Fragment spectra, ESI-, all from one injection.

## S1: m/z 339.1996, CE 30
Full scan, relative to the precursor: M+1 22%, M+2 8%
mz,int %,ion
339.199,100,C19H31O3S- (precursor)
325.185,1,C18H29O3S- (loss of CH2)
183.010,7,
Assignment: Ion C19H31O3S-, likely [M-H]- of C19H32O3S; structure open. A better scan would help confirm this. (p = 0.73). Eluted at 0.5 min.
Possible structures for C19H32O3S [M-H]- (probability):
- 4-tridecan-3-ylbenzenesulfonic acid, CCCCCCCCCCC(CC)c1ccc(S(=O)(=O)O)cc1, p=0.11
- 4-(5-methyldodecan-3-yl)benzenesulfonic acid, CCCCCCCC(C)CC(CC)c1ccc(S(=O)(=O)O)cc1, p=0.04
- 4-(6-methyldodecan-3-yl)benzenesulfonic acid, CCCCCCC(C)CCC(CC)c1ccc(S(=O)(=O)O)cc1, p=0.03
- not listed, p=0.82

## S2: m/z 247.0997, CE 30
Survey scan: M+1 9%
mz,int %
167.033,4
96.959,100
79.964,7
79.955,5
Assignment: Ranked ion formulas (unconfirmed): C11H19O4S- (score 0.41, explains 59%). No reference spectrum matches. Eluted at 0.4 min.

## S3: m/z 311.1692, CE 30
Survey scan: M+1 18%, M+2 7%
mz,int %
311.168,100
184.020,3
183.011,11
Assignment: Composition C14H29O5S-; not identified further. The selected precursor is its M+2 isotope peak. Eluted at 0.5 min.

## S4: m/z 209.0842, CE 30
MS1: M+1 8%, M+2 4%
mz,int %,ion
209.083,5,C8H17O4S- (precursor)
96.960,100,HO4S-
79.958,3,
Assignment: Ion C8H17O4S-, likely [M-H]- of C8H18O4S; structure open. (p = 0.99). Eluted at 0.4 min.

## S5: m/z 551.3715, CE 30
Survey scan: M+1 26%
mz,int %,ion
551.376,100,C33H52NaO5- (precursor)
549.637,1,
479.271,1,C28H40NaO5- (loss of C5H12)
295.146,1,
295.132,1,
Assignment: Best ion formula, uncertain: C33H52NaO5-. Another ion of the same compound would help confirm this. (p = 0.90). Eluted at 0.4 min.

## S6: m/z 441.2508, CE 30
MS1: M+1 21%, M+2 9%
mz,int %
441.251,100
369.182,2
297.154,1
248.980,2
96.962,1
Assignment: Best ion formula, uncertain: C20H41O8S-. Another ion of the same compound would help confirm this. Eluted at 0.5 min.

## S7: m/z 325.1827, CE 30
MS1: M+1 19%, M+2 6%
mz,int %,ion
325.182,100,C18H29O3S- (precursor)
184.019,1,
183.012,7,C8H7O3S-
96.960,1,
Assignment: [M-H]- of C18H30O3S; a weak lead is Dodecylbenzenesulfonic acid, CCCCCCCCCCCCc1ccc(S(=O)(=O)O)cc1 or something close to it. (p = 0.62). Eluted at 0.5 min.
Possible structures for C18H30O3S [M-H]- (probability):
- Dodecylbenzenesulfonic acid, CCCCCCCCCCCCc1ccc(S(=O)(=O)O)cc1, p=0.48
- 4-dodecan-3-ylbenzenesulfonic acid, CCCCCCCCCC(CC)c1ccc(S(=O)(=O)O)cc1, p=0.06
- not listed, p=0.46

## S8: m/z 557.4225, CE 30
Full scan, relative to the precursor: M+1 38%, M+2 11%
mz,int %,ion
557.421,100,C35H57O5- (precursor)
529.408,1,
301.180,1,C19H25O3-
283.265,1,C18H35O2-
273.151,2,C17H21O3-
255.231,1,C16H31O2-
Assignment: Best ion formula, uncertain: C35H57O5-. Another ion of the same compound would help confirm this. (p = 0.71). Eluted at 0.5 min.

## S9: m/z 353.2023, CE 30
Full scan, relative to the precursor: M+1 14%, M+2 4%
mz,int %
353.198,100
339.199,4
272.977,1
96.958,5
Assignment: Composition C16H33O6S-; not identified further. Another ion of the same compound would help confirm this. Eluted at 0.5 min.

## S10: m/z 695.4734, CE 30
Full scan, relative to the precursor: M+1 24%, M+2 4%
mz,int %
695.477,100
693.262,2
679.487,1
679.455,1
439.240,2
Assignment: Best ion formula, uncertain: C39H67O10-. Another ion of the same compound would help confirm this. Eluted at 0.4 min.

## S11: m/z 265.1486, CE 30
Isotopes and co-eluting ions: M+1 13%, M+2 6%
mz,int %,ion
265.148,57,C12H25O4S- (precursor)
96.960,100,HO4S-
79.958,3,
Assignment: [M-H]- of C12H26O4S; probably Dodecyl sulfate, CCCCCCCCCCCCOS(=O)(=O)O or a near isomer. Class: Organic sulfuric acids and derivatives. (p = 0.81). Eluted at 0.4 min.
Possible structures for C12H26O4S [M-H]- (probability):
- Dodecyl sulfate, CCCCCCCCCCCCOS(=O)(=O)O, p=0.81
- not listed, p=0.19

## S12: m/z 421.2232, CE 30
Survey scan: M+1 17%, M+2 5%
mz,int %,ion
421.225,56,C20H37O7S- (precursor)
309.169,55,C17H25O5-
293.186,10,
80.967,100,HO3S-
Assignment: [M-H]- of C20H38O7S; best candidate, uncertain: Docusate, CCCCC(CC)COC(=O)CC(C(=O)OCC(CC)CCCC)S(=O)(=O)O. (p = 0.60). Eluted at 0.4 min.
Possible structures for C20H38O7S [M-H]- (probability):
- Docusate, CCCCC(CC)COC(=O)CC(C(=O)OCC(CC)CCCC)S(=O)(=O)O, p=0.60
- not listed, p=0.40

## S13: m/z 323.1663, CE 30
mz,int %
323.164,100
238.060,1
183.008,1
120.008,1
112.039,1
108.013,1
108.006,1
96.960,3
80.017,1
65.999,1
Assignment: Best ion formula, uncertain: C18H27O3S-. A better scan would help confirm this. Eluted at 0.5 min.

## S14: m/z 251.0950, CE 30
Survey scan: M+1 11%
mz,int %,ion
251.099,7,
133.037,5,
120.962,14,
120.956,5,
96.959,100,HO4S-
79.960,17,
76.970,11,CHO2S-
Assignment: Ion C10H19O5S-, likely [M-H]- of C10H20O5S; structure open. Class: Organic sulfonic acids and derivatives. A better scan would help confirm this. (p = 0.93). Eluted at 0.5 min.
Possible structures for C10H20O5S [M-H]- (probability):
- 2-octoxy-2-oxoethanesulfonic acid, CCCCCCCCOC(=O)CS(=O)(=O)O, p=0.42
- 2-(6-methylheptoxy)-2-oxoethanesulfonic acid, CC(C)CCCCCOC(=O)CS(=O)(=O)O, p=0.05
- CCCCC(CC)COC(=O)CS(=O)(=O)O (in silico), p=0.05
- not listed, p=0.48

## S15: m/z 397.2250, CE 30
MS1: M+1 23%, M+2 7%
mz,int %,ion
397.223,100,C18H37O7S- (precursor)
369.193,3,C16H33O7S- (loss of C2H4)
333.118,2,
312.169,1,
147.010,2,
134.031,1,
99.009,2,C4H3O3-
96.960,4,HO4S-
Assignment: Best ion formula, uncertain: C18H37O7S-. A better scan would help confirm this. (p = 0.70). Eluted at 0.5 min.
Possible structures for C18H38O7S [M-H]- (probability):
- 2-[2-(2-dodecoxyethoxy)ethoxy]ethyl hydrogen sulfate, CCCCCCCCCCCCOCCOCCOCCOS(=O)(=O)O, p=0.28
- 9,10,18-trihydroxyoctadecan-8-yl hydrogen sulfate, CCCCCCCC(OS(=O)(=O)O)C(O)C(O)CCCCCCCCO, p=0.03
- not listed, p=0.69

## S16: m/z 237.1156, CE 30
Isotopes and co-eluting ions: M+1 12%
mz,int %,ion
237.118,6,C10H21O4S- (precursor)
96.960,100,HO4S-
Assignment: Ion C10H21O4S-, likely [M-H]- of C10H22O4S; structure open. (p = 0.89). Eluted at 0.5 min.
Possible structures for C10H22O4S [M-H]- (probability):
- decyl hydrogen sulfate, CCCCCCCCCCOS(=O)(=O)O, p=0.15
- 3-ethyloctyl hydrogen sulfate, CCCCCC(CC)CCOS(=O)(=O)O, p=0.05
- decan-2-yl hydrogen sulfate, CCCCCCCCC(C)OS(=O)(=O)O, p=0.05
- not listed, p=0.75

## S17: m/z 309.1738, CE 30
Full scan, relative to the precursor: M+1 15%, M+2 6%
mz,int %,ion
309.173,100,C14H29O5S- (precursor)
263.127,1,
122.977,1,
96.960,23,HO4S-
79.958,1,
Assignment: [M-H]- of C14H30O5S; probably C12-ae1s (tentative), CCCCCCCCCCCCOCCOS(=O)(=O)O or a near isomer. (p = 0.81). Eluted at 0.4 min.
Possible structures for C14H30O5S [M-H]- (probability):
- C12-ae1s (tentative), CCCCCCCCCCCCOCCOS(=O)(=O)O, p=0.81
- not listed, p=0.19

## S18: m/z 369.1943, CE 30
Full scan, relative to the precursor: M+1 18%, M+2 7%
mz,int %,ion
369.193,100,C16H33O7S- (precursor)
96.959,6,HO4S-
79.957,1,
Assignment: [M+CH3COO]- of C14H30O5S; a weak lead is C12-ae1s (tentative), CCCCCCCCCCCCOCCOS(=O)(=O)O or something close to it. Another ion of the same compound would help confirm this. (p = 0.69). Eluted at 0.5 min.

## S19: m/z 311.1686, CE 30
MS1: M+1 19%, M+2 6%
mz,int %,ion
311.168,100,C17H27O3S- (precursor)
184.019,3,
183.011,12,C8H7O3S-
Assignment: Ion C17H27O3S-, likely [M-H]- of C17H28O3S; structure open. (p = 0.99). Eluted at 0.5 min.
Possible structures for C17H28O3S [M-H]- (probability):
- 4-undecan-3-ylbenzenesulfonic acid, CCCCCCCCC(CC)c1ccc(S(=O)(=O)O)cc1, p=0.13
- 4-undecan-6-ylbenzenesulfonic acid, CCCCCC(CCCCC)c1ccc(S(=O)(=O)O)cc1, p=0.11
- C11-LAS, CCCCCCC(CCCC)c1ccc(S(=O)(=O)O)cc1, p=0.07
- 4-undecan-2-ylbenzenesulfonic acid, CCCCCCCCCC(C)c1ccc(S(=O)(=O)O)cc1, p=0.07
- not listed, p=0.62

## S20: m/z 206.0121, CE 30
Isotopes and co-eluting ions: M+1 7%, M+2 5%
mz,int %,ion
80.965,100,HO3S-
Assignment: Ion C6H8NO5S-, likely [M-H]- of C6H9NO5S; structure open. (p = 0.98). Eluted at 0.5 min.
Possible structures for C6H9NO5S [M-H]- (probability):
- 1-ethyl-2,5-dioxopyrrolidine-3-sulfonic acid, CCN1C(=O)CC(S(=O)(=O)O)C1=O, p=0.15
- not listed, p=0.85

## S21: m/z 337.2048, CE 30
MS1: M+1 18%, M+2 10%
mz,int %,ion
337.205,100,C16H33O5S- (precursor)
265.144,1,
96.960,6,HO4S-
Assignment: Best ion formula, uncertain: C16H33O5S-. Another ion of the same compound would help confirm this. (p = 0.68). Eluted at 0.4 min.

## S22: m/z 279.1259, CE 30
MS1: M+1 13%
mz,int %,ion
279.126,37,C12H23O5S- (precursor)
96.960,100,HO4S-
79.959,5,
Assignment: Ion C12H23O5S-, likely [M-H]- of C12H24O5S; structure open. A better scan would help confirm this. (p = 0.73). Eluted at 0.5 min.

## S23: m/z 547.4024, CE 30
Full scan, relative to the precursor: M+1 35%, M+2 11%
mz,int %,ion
547.401,100,C33H55O6- (precursor)
291.158,1,C17H23O4-
283.260,1,C18H35O2-
281.142,1,C15H21O5-
265.146,1,C15H21O4-
263.132,2,
Assignment: Best ion formula, uncertain: C33H55O6-. A better scan would help confirm this. (p = 0.81). Eluted at 0.5 min.

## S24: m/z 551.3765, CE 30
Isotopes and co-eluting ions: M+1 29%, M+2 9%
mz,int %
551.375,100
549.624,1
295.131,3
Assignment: Best ion formula, uncertain: C33H52NaO5-. Another ion of the same compound would help confirm this. (p = 0.71). Eluted at 0.4 min.

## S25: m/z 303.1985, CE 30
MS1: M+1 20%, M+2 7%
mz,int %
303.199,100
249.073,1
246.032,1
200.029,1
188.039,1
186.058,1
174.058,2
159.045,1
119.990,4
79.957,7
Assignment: Best ion formula, uncertain: C16H31O3S-. Another ion of the same compound would help confirm this. Eluted at 0.5 min.

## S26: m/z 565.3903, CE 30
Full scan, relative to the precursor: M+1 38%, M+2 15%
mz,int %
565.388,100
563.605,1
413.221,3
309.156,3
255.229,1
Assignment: Best ion formula, uncertain: C33H55O7-. The selected precursor is its M+2 isotope peak. Eluted at 0.5 min.

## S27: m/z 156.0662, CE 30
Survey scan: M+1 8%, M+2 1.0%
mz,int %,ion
77.972,16,
60.021,86,
59.015,100,C2H3O2- (loss of C5H7NO)
Assignment: Composition C7H10NO3-; not identified further. A better scan would help confirm this. (p = 0.97). Eluted at 0.5 min.
Possible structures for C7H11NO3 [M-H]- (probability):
- ethyl 2-cyano-3-methoxypropanoate, CCOC(=O)C(C#N)COC, p=0.14
- not listed, p=0.86

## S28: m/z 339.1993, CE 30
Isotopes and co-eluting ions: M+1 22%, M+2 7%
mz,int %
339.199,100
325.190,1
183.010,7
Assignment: Best ion formula, uncertain: C19H31O3S-. A better scan would help confirm this. Eluted at 0.5 min.

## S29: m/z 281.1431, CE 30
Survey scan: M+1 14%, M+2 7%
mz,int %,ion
281.143,100,C12H25O5S- (precursor)
96.960,76,HO4S-
Assignment: Ion C12H25O5S-, likely [M-H]- of C12H26O5S; structure open. Class: Organic sulfuric acids and derivatives. (p = 0.99). Eluted at 0.5 min.
Possible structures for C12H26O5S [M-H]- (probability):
- 12-hydroxydodecyl hydrogen sulfate, O=S(=O)(O)OCCCCCCCCCCCCO, p=0.12
- 2-hydroxydodecyl hydrogen sulfate, CCCCCCCCCCC(O)COS(=O)(=O)O, p=0.06
- not listed, p=0.82

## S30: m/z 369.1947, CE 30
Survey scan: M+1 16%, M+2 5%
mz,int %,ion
369.193,100,C16H33O7S- (precursor)
325.185,4,
311.157,1,
96.960,7,HO4S-
Assignment: [M+CH3COO]- of C14H30O5S; probably C12-ae1s (tentative), CCCCCCCCCCCCOCCOS(=O)(=O)O or a near isomer. Another ion of the same compound would help confirm this. (p = 0.71). Eluted at 0.5 min.

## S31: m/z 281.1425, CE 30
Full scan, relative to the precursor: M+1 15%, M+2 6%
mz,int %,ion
281.142,100,C12H25O5S- (precursor)
96.960,74,HO4S-
Assignment: Ion C12H25O5S-, likely [M-H]- of C12H26O5S; structure open. Class: Organic sulfuric acids and derivatives. A better scan would help confirm this. (p = 0.92). Eluted at 0.5 min.
Possible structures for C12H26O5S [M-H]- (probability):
- 12-hydroxydodecyl hydrogen sulfate, O=S(=O)(O)OCCCCCCCCCCCCO, p=0.11
- 2-hydroxydodecyl hydrogen sulfate, CCCCCCCCCCC(O)COS(=O)(=O)O, p=0.06
- not listed, p=0.83

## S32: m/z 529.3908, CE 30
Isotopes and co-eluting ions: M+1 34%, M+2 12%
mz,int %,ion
529.391,100,C30H57O5S- (precursor)
441.254,1,
273.153,8,C14H25O3S-
255.226,2,
79.956,1,
Assignment: Best ion formula, uncertain: C30H57O5S-. (p = 0.57). Eluted at 0.5 min.

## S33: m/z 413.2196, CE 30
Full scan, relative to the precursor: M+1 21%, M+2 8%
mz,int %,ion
413.219,100,C18H37O8S- (precursor)
206.009,1,
163.040,3,C9H7O3-
159.967,1,
96.959,1,HO4S-
96.010,1,
91.056,1,C7H7-
80.965,19,HO3S-
Assignment: Best ion formula, uncertain: C18H37O8S-. Another ion of the same compound would help confirm this. (p = 0.53). Eluted at 0.5 min.

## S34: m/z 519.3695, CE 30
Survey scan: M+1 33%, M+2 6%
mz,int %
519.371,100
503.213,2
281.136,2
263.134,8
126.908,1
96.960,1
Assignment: Composition C31H51O6-; not identified further. A better scan would help confirm this. Eluted at 0.5 min.

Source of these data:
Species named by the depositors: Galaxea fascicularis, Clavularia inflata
Acquired on: ABI Sciex 6600 TripleTOF
This injection: time: 72 h; material: whole coral holobiont; treatment: heat stress (33 °C); method: HILIC, negative mode; chromatography: HILIC; ACQUITY UPLC BEH Amide (100 x 2.1mm,1.7um)
Title: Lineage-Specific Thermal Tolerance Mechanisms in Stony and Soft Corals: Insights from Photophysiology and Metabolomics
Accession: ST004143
